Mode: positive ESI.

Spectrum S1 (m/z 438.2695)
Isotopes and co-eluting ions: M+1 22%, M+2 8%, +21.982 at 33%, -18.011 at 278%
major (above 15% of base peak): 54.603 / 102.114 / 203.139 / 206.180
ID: Best ion formula, uncertain: C20H40NO9+. Another ion of the same compound would help confirm this. Some main peaks are unassigned, so the spectrum may be mixed. Eluted at 1722 s. Collision energy 30.

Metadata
MS platform: Thermo Orbitrap ID-X Tribrid
Study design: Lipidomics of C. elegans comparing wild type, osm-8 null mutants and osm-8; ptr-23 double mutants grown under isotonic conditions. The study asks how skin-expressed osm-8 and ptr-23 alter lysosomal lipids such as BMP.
Run type: pooled QC
Method: positive mode lipidomics, C18
This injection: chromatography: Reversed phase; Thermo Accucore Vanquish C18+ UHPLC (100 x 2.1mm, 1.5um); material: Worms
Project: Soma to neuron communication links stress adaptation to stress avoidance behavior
